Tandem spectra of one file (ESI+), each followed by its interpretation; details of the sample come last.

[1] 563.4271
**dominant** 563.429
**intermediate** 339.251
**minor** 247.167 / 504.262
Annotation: Best ion formula, uncertain: C32H60NaO6+. Estimated probability 0.69. Elutes at 105 s.
Peak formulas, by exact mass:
  247.167 = C14H24NaO2+
  563.429 = C32H60NaO6+ (precursor)

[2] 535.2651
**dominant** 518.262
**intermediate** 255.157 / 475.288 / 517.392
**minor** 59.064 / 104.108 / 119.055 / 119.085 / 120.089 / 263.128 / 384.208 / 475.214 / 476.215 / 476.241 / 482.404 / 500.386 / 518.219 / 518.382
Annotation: Fragments with one fitting formula: 119.085 C9H11+, 104.108 C5H14NO+. No confident formula. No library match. Elutes at 107 s.

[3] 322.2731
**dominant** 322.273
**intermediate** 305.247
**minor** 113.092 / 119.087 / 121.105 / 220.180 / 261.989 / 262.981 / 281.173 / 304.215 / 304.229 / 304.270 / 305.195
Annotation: Best ion formula, uncertain: C20H36NO2+. Elutes at 112 s.

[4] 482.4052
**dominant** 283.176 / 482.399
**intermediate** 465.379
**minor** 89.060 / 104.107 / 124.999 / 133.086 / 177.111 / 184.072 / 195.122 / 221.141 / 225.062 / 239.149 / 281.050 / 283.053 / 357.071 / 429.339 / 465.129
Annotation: Fragments with one fitting formula: 104.107 C5H14NO+, 89.060 C4H9O2+. No confident formula. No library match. Elutes at 117 s.

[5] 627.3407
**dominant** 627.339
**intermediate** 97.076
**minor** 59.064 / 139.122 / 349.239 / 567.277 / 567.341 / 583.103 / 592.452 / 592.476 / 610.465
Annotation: Fragments with one fitting formula: 139.122 C8H15N2+, 97.076 C5H9N2+. No confident formula. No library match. Elutes at 126 s.

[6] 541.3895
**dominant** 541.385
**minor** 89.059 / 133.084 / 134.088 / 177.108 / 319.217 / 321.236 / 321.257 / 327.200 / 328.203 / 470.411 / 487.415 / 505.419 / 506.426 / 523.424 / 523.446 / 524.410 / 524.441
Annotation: Best ion formula, uncertain: C34H53O5+. Elutes at 136 s.

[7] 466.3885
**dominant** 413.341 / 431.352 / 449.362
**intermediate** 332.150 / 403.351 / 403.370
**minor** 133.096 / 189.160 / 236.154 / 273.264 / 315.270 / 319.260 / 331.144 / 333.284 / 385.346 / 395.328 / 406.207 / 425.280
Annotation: Best ion formula, uncertain: C28H52NO4+. This scan alone may not settle the call. Estimated probability 0.74. Elutes at 138 s.
Peak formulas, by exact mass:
  385.346 = C27H45O+ loss of CH7NO3
  395.328 = C28H43O+ loss of H9NO3
  413.341 = C28H45O2+ loss of 2 H2O + NH3
  431.352 = C28H47O3+ loss of H2O + NH3
  449.362 = C28H49O4+ loss of NH3
Candidates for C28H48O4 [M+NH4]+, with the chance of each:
  CC(C)CCCC(C)C1CCC2C(CC(=O)O)C(C3(C)CCC(O)CC3=O)CCC2(C)C1 0.13
  other 0.87

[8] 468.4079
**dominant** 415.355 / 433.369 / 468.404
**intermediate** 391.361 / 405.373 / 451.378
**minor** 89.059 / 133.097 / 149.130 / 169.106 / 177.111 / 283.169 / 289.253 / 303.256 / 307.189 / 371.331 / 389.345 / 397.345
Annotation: Losses from the precursor: NH3 to 451.378, H2O + NH3 to 433.369. Fragments with one fitting formula: 133.097 C5H13N2O2+. No confident formula. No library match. Elutes at 138 s.

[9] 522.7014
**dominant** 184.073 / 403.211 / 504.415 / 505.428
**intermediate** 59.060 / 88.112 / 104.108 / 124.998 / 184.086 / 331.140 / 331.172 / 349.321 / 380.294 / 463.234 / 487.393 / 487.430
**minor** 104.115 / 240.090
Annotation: Fragments with one fitting formula: 88.112 C5H14N+, 59.060 C2H7N2+. No confident formula. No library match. Elutes at 143 s.

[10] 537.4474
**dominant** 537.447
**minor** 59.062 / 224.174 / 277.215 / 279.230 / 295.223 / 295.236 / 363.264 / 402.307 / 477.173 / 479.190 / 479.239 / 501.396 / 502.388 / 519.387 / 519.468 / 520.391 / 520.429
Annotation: The ion is C28H61N2O7+. Another ion of the same compound would help confirm this. Elutes at 146 s.

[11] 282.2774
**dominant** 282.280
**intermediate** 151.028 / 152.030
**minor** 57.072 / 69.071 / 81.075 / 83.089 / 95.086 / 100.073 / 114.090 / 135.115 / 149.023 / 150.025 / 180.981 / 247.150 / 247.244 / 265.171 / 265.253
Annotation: No confident formula. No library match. Elutes at 160 s.

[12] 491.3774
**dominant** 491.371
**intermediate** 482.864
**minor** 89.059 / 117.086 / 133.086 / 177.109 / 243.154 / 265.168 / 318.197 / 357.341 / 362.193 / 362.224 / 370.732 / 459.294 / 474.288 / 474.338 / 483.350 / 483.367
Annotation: Fragments with one fitting formula: 133.086 C6H13O3+, 89.059 C4H9O2+. No confident formula. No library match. Elutes at 174 s.

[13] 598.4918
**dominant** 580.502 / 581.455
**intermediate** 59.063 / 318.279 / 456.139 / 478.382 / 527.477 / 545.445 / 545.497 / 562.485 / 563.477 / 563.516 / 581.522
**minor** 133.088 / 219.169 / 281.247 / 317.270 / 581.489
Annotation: Best ion formula, uncertain: C31H68NO9+. This scan alone may not settle the call. Elutes at 177 s.

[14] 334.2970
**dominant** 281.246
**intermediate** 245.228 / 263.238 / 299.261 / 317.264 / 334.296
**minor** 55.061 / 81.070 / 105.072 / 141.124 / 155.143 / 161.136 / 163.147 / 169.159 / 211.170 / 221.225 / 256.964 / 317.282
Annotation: Fragments with one fitting formula: 81.070 C6H9+. No confident formula. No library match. Elutes at 181 s.

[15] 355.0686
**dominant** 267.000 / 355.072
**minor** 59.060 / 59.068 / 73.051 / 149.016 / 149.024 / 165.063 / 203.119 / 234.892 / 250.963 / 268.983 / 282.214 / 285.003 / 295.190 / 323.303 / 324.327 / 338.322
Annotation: Likely siloxane background ion. Estimated probability 0.95. Elutes at 181 s.

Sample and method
Run type: pooled QC
Method: reversed-phase LC-MS QTOF positive mode
Study: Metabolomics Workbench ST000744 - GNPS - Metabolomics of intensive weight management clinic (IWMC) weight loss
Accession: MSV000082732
